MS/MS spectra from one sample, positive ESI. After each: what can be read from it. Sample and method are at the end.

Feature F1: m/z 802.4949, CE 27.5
[57.0708 = 143 "C4H9+" | 69.0707 = 215 "C5H9+" | 71.0864 = 118 "C5H11+" | 81.0706 = 151 "C6H9+" | 83.0862 = 257 "C6H11+" | 85.0290 = 265 "C4H5O2+" | 91.0547 = 104 "C7H7+" | 95.0860 = 141 "C7H11+" | 105.0703 = 165 "C8H9+" | 109.1016 = 102 "C8H13+" | 119.0857 = 99 "C9H11+" | 133.1012 = 231 "C10H13+" | 145.0497 = 121 "C6H9O4+" | 145.1012 = 237 "C11H13+" | 147.1168 = 131 "C11H15+" | 159.1169 = 117 "C12H15+" | 193.1224 = 146 "C12H17O2+" | 285.1845 = 103 "C19H25O2+" | 333.2789 = 138 "C22H37O2+" | 407.3300 = 97 | 425.3412 = 1000 "C29H45O2+" | 443.3517 = 248 "C29H47O3+"]
Result: Ion formula probably C41H72NO14+.

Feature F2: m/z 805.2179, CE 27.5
[95.0496 = 77 "C6H7O+" | 107.0495 = 44 "C7H7O+" | 125.0235 = 39 | 151.0390 = 135 "C8H7O3+" | 153.0182 = 46 "C7H5O4+" | 195.0652 = 61 "C10H11O4+" | 287.0547 = 1000 "C15H11O6+" | 449.1076 = 46 "C21H21O11+" | 643.1653 = 31]
Result: Ion formula probably C37H41O20+.

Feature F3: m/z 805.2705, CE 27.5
[153.0182 = 52 "C7H5O4+" | 271.0599 = 1000 "C15H11O5+" | 355.1539 = 35]
Result: Ion formula probably C42H45O16+.

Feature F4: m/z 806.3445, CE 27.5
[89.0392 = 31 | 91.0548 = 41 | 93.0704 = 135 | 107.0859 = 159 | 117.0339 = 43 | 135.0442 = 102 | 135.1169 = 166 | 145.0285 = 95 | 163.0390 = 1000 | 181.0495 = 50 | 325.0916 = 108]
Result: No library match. Formula: undetermined. By mass alone: 135.1169 C10H15+, 107.0859 C8H11+, 93.0704 C7H9+.

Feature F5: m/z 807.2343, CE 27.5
[79.0548 = 74 "C6H7+" | 95.0496 = 785 "C6H7O+" | 97.0288 = 128 "C5H5O2+" | 107.0494 = 443 "C7H7O+" | 109.0287 = 279 "C6H5O2+" | 121.0649 = 122 "C8H9O+" | 123.0442 = 158 "C7H7O2+" | 125.0235 = 343 "C6H5O3+" | 135.0440 = 77 "C8H7O2+" | 149.0596 = 190 "C9H9O2+" | 151.0389 = 1000 "C8H7O3+" | 153.0181 = 394 "C7H5O4+" | 153.0544 = 99 "C8H9O3+" | 163.0389 = 266 "C9H7O3+" | 171.0287 = 138 "C7H7O5+" | 177.0545 = 274 "C10H9O3+" | 179.0337 = 113 "C9H7O4+" | 195.0289 = 96 "C9H7O5+" | 195.0651 = 594 "C10H11O4+" | 289.0704 = 363 "C15H13O6+" | 465.1184 = 154 "C25H21O9+" | 483.1282 = 176 "C25H23O10+"]
Result: Ion formula probably C37H43O20+.

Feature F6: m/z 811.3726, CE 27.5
[81.0706 = 75 "C6H9+" | 85.0290 = 117 "C4H5O2+" | 93.0707 = 33 "C7H9+" | 95.0861 = 43 "C7H11+" | 105.0705 = 47 "C8H9+" | 107.0861 = 49 "C8H11+" | 109.1017 = 28 "C8H13+" | 119.0859 = 46 "C9H11+" | 121.1014 = 30 "C9H13+" | 135.1169 = 56 "C10H15+" | 145.0498 = 31 "C6H9O4+" | 159.1171 = 28 "C12H15+" | 161.1330 = 33 "C12H17+" | 167.0707 = 51 "C9H11O3+" | 201.0370 = 93 "C6H10NaO6+" | 203.0525 = 122 "C6H12NaO6+" | 407.2404 = 240 "C21H36NaO6+" | 423.2881 = 36 "C26H40NaO3+" | 469.3056 = 35 | 579.2784 = 43 "C28H44NaO11+" | 633.3238 = 101 | 811.3696 = 1000 "C38H60NaO17+ precursor"]
Result: Ion formula probably C38H60NaO17+.

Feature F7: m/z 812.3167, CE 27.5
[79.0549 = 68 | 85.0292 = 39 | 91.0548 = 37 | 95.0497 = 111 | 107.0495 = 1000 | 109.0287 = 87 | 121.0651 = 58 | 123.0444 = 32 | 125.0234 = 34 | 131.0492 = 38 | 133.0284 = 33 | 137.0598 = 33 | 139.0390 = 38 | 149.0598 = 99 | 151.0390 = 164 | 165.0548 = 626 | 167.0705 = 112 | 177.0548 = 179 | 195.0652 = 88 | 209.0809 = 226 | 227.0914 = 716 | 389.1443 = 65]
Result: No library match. Formula: undetermined. By mass alone: 121.0651 C8H9O+, 109.0287 C6H5O2+, 107.0495 C7H7O+, 95.0497 C6H7O+, 79.0549 C6H7+.

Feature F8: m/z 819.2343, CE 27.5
[107.0495 = 33 | 109.0287 = 33 | 139.0390 = 47 "C7H7O3+" | 153.0182 = 46 "C7H5O4+" | 165.0547 = 75 "C9H9O3+" | 177.0546 = 43 "C10H9O3+" | 209.0808 = 58 "C11H13O4+" | 287.0547 = 1000 "C15H11O6+" | 449.1076 = 39]
Result: Ion formula probably C38H43O20+.
